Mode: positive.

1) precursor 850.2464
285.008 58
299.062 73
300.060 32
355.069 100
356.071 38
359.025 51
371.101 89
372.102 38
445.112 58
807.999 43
Reads as siloxane background ion. This scan alone may not settle the call. Confidence 0.93. Eluted at 9.5 min.

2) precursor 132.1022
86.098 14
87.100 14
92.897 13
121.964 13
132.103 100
Likely formula C6H13NO2 ([M+H]+, ion C6H14NO2+). Eluted at 9.7 min.

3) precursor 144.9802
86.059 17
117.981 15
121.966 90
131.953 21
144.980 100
Reads as inorganic or metal-containing ion. Confidence 0.80. Eluted at 9.7 min.

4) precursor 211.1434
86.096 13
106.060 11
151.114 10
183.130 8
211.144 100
Ion formula C11H19N2O2+; adduct and structure open. This scan alone may not settle the call. Eluted at 9.7 min.

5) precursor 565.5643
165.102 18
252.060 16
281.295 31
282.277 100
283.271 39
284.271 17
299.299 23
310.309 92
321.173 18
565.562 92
Best ion formula, uncertain: C36H73N2O2+. Confidence 0.59. Eluted at 9.8 min.
Structure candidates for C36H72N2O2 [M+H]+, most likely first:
- N-[2-(hexadecanoylamino)ethyl]octadecanamide, CCCCCCCCCCCCCCCCCC(=O)NCCNC(=O)CCCCCCCCCCCCCCC 0.20
- N-[4-(hexadecanoylamino)butyl]hexadecanamide, CCCCCCCCCCCCCCCC(=O)NCCCCNC(=O)CCCCCCCCCCCCCCC 0.04
- other 0.76
Assigned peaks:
- 565.562 = C36H73N2O2+ precursor
- 310.309 = C20H40NO+
- 283.271 = C17H35N2O+
- 282.277 = C18H36NO+
- 281.295 = C18H37N2+

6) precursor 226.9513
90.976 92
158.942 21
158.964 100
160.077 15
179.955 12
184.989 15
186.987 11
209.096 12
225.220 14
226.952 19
Likely salt cluster ion: C3HO4F3Na3+. This scan alone may not settle the call. Confidence 0.95. Eluted at 9.9 min.

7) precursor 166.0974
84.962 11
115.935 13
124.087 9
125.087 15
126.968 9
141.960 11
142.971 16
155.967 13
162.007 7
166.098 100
Best ion formula, uncertain: C8H12N3O+. This scan alone may not settle the call. Eluted at 9.9 min.

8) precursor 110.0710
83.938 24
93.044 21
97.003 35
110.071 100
Likely formula C5H7N3 ([M+H]+, ion C5H8N3+). Eluted at 10.0 min.

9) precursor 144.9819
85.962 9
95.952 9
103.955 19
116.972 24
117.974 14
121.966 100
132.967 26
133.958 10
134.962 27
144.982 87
Best ion formula, uncertain: C5H2N2NaS+. This scan alone may not settle the call. Much of the strong signal is not assigned to this ion. Eluted at 10.0 min.

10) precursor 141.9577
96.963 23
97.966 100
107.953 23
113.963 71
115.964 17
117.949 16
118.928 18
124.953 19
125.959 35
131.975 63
Reads as inorganic or metal-containing ion. This scan alone may not settle the call. Confidence 0.78. Eluted at 10.0 min.

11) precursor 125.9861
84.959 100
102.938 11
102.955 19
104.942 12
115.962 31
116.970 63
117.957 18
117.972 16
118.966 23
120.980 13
Reads as inorganic or metal-containing ion. Confidence 0.80. Eluted at 10.0 min.

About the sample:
Source: Staphylococcus epidermidis
Instrument: maXis
Preparation in this study: Cultures in Tryptic Soy Broth, freeze-thawed to lyse cells, supernatant cleaned with Phree phospholipid removal plate using methanol, dried, resuspended in methanol with internal standard; LC-MS/MS on maXis qTOF.
Study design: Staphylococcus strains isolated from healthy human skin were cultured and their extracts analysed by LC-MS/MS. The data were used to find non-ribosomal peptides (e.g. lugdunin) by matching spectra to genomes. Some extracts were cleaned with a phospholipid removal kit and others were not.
Sample: extract: methanol; setting: healthy human skin isolate; material: bacterial culture supernatant extract; medium: Tryptic Soy Broth
Data set: Staphylococcus healthy skin isolates
Repository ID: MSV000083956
